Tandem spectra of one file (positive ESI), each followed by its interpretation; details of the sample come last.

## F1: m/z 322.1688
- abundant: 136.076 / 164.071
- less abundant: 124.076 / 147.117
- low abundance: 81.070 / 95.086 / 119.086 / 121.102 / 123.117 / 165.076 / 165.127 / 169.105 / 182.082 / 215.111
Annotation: Ion C14H28NO5S+, likely [M+H]+ of C14H27NO5S; structure open. Class: Carboxylic acids and derivatives. This scan alone may not settle the call. Estimated probability 0.92. Retention 223 s.
Peak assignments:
- 81.070: C6H9+
- 95.086: C7H11+
- 119.086: C9H11+
- 121.102: C9H13+
- 123.117: C9H15+ (loss of C5H13NO5S)
- 124.076: C7H10NO+ (loss of C7H18O4S)
- 136.076: C8H10NO+ (loss of C6H18O4S)
- 147.117: C11H15+ (loss of C3H13NO5S)
- 164.071: C9H10NO2+ (loss of C5H18O3S)
- 165.127: C11H17O+ (loss of C3H11NO4S)
- 169.105: C10H17S+ (loss of C4H11NO5)
- 215.111: C11H19O2S+ (loss of C3H9NO3)

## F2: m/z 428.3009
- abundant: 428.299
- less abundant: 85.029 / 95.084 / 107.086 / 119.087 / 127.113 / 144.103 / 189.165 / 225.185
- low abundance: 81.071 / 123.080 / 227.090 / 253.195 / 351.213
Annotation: Low-mass fragments fit 144.103 C7H14NO2+, 107.086 C8H11+, 85.029 C4H5O2+. Retention 318 s.

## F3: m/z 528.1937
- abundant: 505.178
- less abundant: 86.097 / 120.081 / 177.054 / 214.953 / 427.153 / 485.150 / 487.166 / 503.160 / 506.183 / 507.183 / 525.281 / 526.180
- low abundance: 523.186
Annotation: Low-mass fragments fit 120.081 C8H10N+, 86.097 C5H12N+. Retention 248 s.

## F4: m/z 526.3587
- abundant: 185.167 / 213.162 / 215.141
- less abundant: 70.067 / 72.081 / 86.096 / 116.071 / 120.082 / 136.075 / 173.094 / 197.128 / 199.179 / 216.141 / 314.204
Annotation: Low-mass fragments fit 116.071 C5H10NO2+, 86.096 C5H12N+, 72.081 C4H10N+. Often a marker: 86.096 (leucine or isoleucine immonium); isomers are possible. Retention 235 s.

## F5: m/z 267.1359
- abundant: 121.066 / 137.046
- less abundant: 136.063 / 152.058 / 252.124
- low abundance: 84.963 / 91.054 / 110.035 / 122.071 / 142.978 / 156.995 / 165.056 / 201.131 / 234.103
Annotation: Low-mass fragments fit 121.066 C8H9O+, 91.054 C7H7+. Retention 55 s.

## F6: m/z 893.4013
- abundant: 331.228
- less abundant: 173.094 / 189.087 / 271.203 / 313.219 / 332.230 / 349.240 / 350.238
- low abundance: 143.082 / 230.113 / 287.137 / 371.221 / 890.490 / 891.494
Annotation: Low-mass fragments fit 143.082 C6H11N2O2+. Retention 254 s.

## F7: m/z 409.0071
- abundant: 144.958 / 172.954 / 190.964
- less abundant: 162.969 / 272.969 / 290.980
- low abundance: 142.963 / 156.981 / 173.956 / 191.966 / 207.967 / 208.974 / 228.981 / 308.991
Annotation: Likely inorganic or metal-containing ion. Estimated probability 0.80. Retention 28 s.

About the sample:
Species: Acinonyx jubatus
MS platform: maXis
This injection: material: feces; treatment: original diet (Special Beef); method: C18 positive ESI maXis; health: healthy
Study: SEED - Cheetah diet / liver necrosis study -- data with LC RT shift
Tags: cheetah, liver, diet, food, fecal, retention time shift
